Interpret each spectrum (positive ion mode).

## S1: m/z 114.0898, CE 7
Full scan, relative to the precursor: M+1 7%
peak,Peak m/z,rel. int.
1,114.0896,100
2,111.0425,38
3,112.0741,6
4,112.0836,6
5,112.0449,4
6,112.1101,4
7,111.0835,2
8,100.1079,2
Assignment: Ion formula probably C6H12NO+. Possibly formed in the source. It comes off at 0.5 min.

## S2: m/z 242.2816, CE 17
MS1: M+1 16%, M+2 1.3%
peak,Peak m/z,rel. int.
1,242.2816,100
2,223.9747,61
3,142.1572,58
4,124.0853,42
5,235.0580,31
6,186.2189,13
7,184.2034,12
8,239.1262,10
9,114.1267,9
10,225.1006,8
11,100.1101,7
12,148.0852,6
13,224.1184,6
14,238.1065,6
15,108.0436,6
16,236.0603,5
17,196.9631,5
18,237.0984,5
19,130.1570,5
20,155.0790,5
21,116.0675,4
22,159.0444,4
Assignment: Mass differences fit C4H8 to 186.2189. Ion formula probably C16H36N+. It comes off at 0.5 min.

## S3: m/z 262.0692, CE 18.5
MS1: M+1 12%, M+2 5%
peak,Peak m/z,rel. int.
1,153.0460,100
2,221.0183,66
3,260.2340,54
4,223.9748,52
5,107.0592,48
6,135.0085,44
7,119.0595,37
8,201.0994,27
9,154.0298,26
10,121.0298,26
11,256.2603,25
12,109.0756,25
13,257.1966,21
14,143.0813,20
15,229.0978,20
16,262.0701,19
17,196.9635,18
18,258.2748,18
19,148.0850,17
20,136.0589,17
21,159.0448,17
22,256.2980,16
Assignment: Low-mass fragments fit 119.0595 C7H7N2+, 109.0756 C6H9N2+, 107.0592 C6H7N2+. No confident formula. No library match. It comes off at 0.4 min.

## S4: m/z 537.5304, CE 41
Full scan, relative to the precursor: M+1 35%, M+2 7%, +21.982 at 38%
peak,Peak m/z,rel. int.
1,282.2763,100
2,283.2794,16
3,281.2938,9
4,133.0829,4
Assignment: [M+H]+ of C34H68N2O2; a weak lead is N-[2-(hexadecanoylamino)ethyl]hexadecanamide, CCCCCCCCCCCCCCCC(=O)NCCNC(=O)CCCCCCCCCCCCCCC or something close to it. A better scan would help confirm this. It comes off at 0.5 min.
Possible structures for C34H68N2O2 [M+H]+ (probability): N-[2-(hexadecanoylamino)ethyl]hexadecanamide, CCCCCCCCCCCCCCCC(=O)NCCNC(=O)CCCCCCCCCCCCCCC (0.61); 2-hexyl-N-[2-(2-hexyldecanoylamino)ethyl]decanamide, CCCCCCCCC(CCCCCC)C(=O)NCCNC(=O)C(CCCCCC)CCCCCCCC (0.03); something else (0.36)

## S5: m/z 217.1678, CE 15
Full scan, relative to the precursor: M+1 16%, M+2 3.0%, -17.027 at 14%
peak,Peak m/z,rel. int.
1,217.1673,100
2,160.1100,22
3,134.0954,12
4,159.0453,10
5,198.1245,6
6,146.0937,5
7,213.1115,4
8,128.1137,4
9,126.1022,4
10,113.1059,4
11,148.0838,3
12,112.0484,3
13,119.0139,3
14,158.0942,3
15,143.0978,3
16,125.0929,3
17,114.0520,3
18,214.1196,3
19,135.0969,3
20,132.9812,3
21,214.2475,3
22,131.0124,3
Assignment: Mass differences fit C3H9N to 158.0942. Low-mass fragments fit 160.1100 C11H14N+, 134.0954 C9H12N+, 113.1059 C6H13N2+. No confident formula. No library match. It comes off at 0.5 min.

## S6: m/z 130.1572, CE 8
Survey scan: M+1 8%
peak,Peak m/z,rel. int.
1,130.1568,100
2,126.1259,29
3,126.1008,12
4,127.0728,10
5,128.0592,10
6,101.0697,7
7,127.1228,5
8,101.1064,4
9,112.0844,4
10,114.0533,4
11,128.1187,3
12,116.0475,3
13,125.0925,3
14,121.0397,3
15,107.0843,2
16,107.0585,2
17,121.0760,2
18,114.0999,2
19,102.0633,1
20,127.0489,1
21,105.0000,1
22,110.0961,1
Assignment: No confident formula. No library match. It comes off at 0.5 min.

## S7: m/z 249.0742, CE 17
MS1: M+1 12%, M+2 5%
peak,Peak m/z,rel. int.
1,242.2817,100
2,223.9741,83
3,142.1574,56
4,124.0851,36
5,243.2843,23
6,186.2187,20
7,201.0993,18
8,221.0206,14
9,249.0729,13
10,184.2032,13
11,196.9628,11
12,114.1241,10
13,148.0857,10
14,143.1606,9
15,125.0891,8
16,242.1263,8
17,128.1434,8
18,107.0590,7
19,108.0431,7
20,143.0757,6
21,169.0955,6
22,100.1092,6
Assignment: Low-mass fragments fit 124.0851 C6H10N3+, 107.0590 C6H7N2+. No confident formula. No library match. It comes off at 0.5 min.

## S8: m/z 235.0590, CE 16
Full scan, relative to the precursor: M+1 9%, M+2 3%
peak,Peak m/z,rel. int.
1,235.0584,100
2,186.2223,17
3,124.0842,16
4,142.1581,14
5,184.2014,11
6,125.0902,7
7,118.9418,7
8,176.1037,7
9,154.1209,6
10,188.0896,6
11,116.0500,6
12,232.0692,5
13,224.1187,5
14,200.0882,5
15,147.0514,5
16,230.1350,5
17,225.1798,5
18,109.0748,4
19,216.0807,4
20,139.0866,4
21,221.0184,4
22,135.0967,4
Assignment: No confident formula. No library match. It comes off at 0.5 min.

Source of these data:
Species: Homo sapiens
Instrument: Agilent 6550 QTOF
Method: HILIC positive mode
Material: follicular fluid
Run details: fertility status: Control; sample source: Follicular fluid
Dataset: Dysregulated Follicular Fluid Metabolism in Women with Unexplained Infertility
